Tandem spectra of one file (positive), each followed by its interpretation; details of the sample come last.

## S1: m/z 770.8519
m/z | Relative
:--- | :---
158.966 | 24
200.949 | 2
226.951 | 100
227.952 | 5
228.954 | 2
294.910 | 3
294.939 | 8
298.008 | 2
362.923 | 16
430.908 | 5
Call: Probably not a sample metabolite as such: salt cluster ion, C11H7O18F6Na10+. Estimated probability 0.90. Elutes at 10.0 min.

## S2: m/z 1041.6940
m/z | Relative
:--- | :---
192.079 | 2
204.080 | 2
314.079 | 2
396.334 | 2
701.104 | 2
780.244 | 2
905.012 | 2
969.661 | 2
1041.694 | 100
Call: C50H104N2NaO14P2+; most likely C25H52NO7P as [2M+Na]+. No structure assigned. This ion alone may not settle the call. Estimated probability 0.71. Elutes at 6.9 min.

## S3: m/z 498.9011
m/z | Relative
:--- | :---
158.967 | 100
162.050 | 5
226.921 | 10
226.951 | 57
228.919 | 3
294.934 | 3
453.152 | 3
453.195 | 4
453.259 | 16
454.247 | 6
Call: Reads as inorganic or metal-containing ion. Estimated probability 0.80. Elutes at 10.6 min.

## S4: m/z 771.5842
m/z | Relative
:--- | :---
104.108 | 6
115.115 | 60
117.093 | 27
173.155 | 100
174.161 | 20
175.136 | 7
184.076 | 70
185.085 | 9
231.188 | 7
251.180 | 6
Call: Fragments with one fitting formula: 117.093 C6H13O2+, 104.108 C5H14NO+. Elutes at 7.3 min.

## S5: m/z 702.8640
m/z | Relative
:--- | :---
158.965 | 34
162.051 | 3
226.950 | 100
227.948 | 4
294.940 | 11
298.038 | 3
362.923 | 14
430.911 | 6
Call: Probably not a sample metabolite as such: salt cluster ion, C7H14O21P2Na9+. This scan alone may not settle the call. Estimated probability 0.78. Elutes at 10.8 min.

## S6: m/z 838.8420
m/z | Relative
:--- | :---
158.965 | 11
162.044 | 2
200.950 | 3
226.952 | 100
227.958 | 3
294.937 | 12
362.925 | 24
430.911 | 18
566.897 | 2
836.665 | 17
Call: Probably not a sample metabolite as such: salt cluster ion, C12H8O20F6Na11+. Estimated probability 0.89. Elutes at 10.4 min.

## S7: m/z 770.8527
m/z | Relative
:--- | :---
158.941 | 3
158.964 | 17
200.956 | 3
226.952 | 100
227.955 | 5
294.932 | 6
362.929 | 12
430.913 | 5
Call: Probably not a sample metabolite as such: salt cluster ion, C11H7O18F6Na10+. Estimated probability 0.90. Elutes at 10.6 min.

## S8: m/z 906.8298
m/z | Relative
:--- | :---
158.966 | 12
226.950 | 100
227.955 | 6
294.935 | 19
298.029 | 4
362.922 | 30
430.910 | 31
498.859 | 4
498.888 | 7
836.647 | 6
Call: Probably not a sample metabolite as such: salt cluster ion, C13H13O26Na14+. Estimated probability 0.90. Elutes at 10.8 min.

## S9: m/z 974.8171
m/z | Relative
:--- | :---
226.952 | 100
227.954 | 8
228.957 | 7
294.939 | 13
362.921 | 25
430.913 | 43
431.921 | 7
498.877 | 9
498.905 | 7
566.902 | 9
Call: Best ion formula, uncertain: C63H108NO6+. This scan alone may not settle the call. Much of the strong signal is not assigned to this ion. Elutes at 10.3 min.

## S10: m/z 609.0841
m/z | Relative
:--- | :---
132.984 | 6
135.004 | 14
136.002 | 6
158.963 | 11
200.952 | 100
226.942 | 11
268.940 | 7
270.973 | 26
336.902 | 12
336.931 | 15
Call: Reads as inorganic or metal-containing ion. This scan alone may not settle the call. Estimated probability 0.77. Elutes at 10.5 min.

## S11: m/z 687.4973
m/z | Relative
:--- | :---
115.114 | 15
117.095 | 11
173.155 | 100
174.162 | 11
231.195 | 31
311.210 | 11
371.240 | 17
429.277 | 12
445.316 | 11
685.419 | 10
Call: Fragments with one fitting formula: 174.162 C8H20N3O+, 115.114 C7H15O+. Elutes at 9.0 min.

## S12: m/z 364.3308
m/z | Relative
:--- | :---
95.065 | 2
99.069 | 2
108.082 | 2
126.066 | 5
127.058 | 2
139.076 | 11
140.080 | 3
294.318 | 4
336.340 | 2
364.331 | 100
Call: Mass differences fit CO to 336.340. Fragments with one fitting formula: 108.082 C7H10N+. Elutes at 6.6 min.

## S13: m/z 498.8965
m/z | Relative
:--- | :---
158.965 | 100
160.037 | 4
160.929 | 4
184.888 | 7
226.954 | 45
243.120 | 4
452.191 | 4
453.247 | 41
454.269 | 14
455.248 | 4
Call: Reads as inorganic or metal-containing ion. Estimated probability 0.80. Elutes at 9.5 min.

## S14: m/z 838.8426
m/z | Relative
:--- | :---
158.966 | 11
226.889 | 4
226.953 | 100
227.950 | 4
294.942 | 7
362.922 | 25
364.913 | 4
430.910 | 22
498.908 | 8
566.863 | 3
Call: Probably not a sample metabolite as such: salt cluster ion, C12H8O20F6Na11+. Estimated probability 0.89. Elutes at 10.1 min.

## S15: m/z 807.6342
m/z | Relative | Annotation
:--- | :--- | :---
146.984 | 45 | 
184.076 | 100 | C12H10NO+
624.491 | 13 | 
624.567 | 67 | 
625.577 | 46 | 
626.541 | 14 | 
748.485 | 11 | 
748.569 | 54 | C42H80NNaO6P+
749.564 | 35 | C41H79N2NaO6P+
807.630 | 29 | C45H89N2NaO6P+ (precursor)
Call: Best ion formula, uncertain: C45H89N2NaO6P+. Estimated probability 0.65. Elutes at 8.4 min.

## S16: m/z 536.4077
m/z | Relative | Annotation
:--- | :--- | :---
104.081 | 11 | 
104.110 | 79 | 
125.000 | 19 | C2H6O4P+
148.007 | 9 | 
184.038 | 8 | 
184.075 | 100 | 
185.078 | 8 | 
477.270 | 7 | 
534.380 | 6 | 
536.410 | 26 | C28H59NO6P+ (precursor)
Call: C28H59NO6P+; most likely C28H58NO6P as [M+H]+. No structure assigned. This scan alone may not settle the call. Estimated probability 0.73. Elutes at 6.7 min.

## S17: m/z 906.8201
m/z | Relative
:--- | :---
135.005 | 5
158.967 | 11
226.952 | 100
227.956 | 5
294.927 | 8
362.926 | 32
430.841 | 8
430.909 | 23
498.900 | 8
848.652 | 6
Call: Probably not a sample metabolite as such: salt cluster ion, C13H13O26Na14+. Estimated probability 0.90. Elutes at 10.1 min.

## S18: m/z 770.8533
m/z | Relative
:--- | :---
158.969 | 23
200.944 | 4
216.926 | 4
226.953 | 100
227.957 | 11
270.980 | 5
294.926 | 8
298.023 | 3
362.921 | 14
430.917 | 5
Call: Probably not a sample metabolite as such: salt cluster ion, C11H7O18F6Na10+. This scan alone may not settle the call. Estimated probability 0.88. Elutes at 9.9 min.

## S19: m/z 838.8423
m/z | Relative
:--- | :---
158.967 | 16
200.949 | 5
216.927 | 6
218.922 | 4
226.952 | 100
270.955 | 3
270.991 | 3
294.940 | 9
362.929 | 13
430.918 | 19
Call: Probably not a sample metabolite as such: salt cluster ion, C12H8O20F6Na11+. Estimated probability 0.89. Elutes at 9.7 min.

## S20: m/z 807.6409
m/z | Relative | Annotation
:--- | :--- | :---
146.984 | 30 | C4H4O4P+
184.073 | 100 | C5H15NO4P+
185.075 | 8 | 
270.983 | 6 | 
624.561 | 46 | 
625.569 | 18 | 
626.546 | 7 | 
748.566 | 25 | C44H79NO6P+
749.560 | 18 | C43H78N2O6P+
750.566 | 11 | 
Call: Best ion formula, uncertain: C47H88N2O6P+. This scan alone may not settle the call. Estimated probability 0.67. Elutes at 7.8 min.

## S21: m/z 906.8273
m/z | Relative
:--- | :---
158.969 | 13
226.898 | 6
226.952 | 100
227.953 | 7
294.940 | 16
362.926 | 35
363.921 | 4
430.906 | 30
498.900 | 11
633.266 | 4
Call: Probably not a sample metabolite as such: salt cluster ion, C13H13O26Na14+. This scan alone may not settle the call. Estimated probability 0.88. Elutes at 10.0 min.

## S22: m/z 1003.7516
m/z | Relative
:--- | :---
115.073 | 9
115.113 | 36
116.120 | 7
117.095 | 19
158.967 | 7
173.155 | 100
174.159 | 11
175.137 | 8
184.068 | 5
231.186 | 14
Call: Fragments with one fitting formula: 116.120 C5H14N3+, 115.113 C7H15O+. Elutes at 8.2 min.

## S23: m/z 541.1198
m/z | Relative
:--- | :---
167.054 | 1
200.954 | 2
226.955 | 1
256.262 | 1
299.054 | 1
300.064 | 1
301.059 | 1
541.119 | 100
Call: Reads as siloxane background ion. This scan alone may not settle the call. Estimated probability 0.93. Elutes at 9.3 min.

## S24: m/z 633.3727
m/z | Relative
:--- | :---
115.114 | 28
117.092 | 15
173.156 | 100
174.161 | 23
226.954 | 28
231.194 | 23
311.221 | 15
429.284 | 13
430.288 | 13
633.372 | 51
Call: Fragments with one fitting formula: 173.156 C10H21O2+, 115.114 C7H15O+. Elutes at 8.8 min.

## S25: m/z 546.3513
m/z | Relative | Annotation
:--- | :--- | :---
104.111 | 48 | 
105.112 | 9 | 
146.982 | 33 | C2H5NaO4P+
184.069 | 14 | 
341.300 | 39 | 
342.305 | 17 | 
487.279 | 100 | C23H45NaO7P+
488.210 | 7 | 
488.280 | 44 | 
546.350 | 14 | C26H54NNaO7P+ (precursor)
Call: A weak lead: LPC 18:0, C26H54NO7P, [M+Na]+. Estimated probability 0.53. Elutes at 6.4 min.

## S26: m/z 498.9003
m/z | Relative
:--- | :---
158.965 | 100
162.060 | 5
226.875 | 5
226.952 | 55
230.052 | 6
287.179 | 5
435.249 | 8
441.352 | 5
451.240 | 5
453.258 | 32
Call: Reads as inorganic or metal-containing ion. Estimated probability 0.80. Elutes at 9.2 min.

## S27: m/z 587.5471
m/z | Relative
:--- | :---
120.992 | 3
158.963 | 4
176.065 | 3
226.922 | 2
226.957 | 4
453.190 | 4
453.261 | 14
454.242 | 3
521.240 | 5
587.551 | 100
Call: Reads as inorganic or metal-containing ion. This scan alone may not settle the call. Estimated probability 0.78. Elutes at 10.6 min.

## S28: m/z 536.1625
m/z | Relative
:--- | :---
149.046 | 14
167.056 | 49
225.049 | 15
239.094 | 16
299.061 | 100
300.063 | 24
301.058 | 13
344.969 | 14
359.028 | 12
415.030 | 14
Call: Reads as siloxane background ion. This scan alone may not settle the call. Estimated probability 0.91. Elutes at 9.3 min.

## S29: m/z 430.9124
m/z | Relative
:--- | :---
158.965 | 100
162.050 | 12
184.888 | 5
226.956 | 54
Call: Reads as inorganic or metal-containing ion. Estimated probability 0.80. Elutes at 9.9 min.

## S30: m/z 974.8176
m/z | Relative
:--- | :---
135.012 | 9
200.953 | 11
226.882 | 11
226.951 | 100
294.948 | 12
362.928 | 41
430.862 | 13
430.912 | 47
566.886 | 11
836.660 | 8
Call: Best ion formula, uncertain: C63H108NO6+. This scan alone may not settle the call. Much of the strong signal is not assigned to this ion. Elutes at 10.4 min.

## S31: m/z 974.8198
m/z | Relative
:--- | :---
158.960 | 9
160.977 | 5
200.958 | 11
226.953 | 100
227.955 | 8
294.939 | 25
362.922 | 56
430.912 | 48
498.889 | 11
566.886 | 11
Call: Best ion formula, uncertain: C63H108NO6+. This scan alone may not settle the call. Much of the strong signal is not assigned to this ion. Elutes at 10.7 min.

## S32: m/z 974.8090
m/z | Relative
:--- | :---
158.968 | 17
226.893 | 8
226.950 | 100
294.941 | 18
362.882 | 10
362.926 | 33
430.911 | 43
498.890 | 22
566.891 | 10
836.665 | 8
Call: Best ion formula, uncertain: C63H108NO6+. This scan alone may not settle the call. Much of the strong signal is not assigned to this ion. Elutes at 10.6 min.

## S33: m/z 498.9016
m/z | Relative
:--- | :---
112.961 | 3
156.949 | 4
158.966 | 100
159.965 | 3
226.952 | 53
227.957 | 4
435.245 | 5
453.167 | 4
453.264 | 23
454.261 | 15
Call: Reads as inorganic or metal-containing ion. This scan alone may not settle the call. Estimated probability 0.78. Elutes at 10.1 min.

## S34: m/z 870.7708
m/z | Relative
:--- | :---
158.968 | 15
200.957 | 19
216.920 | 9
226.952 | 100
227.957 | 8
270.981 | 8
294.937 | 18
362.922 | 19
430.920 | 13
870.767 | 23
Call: Probably not a sample metabolite as such: salt cluster ion, C9H16O25P2Na9K2+. Estimated probability 0.59. Elutes at 10.6 min.

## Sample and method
Source given for the study: animalia
Instrument: maXis
Preparation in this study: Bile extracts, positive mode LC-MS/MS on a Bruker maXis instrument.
Material: bile
Method: positive mode LC-MS/MS, maXis
Data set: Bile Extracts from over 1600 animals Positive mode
Keywords: Bile Acids, Animals, Bile Salts
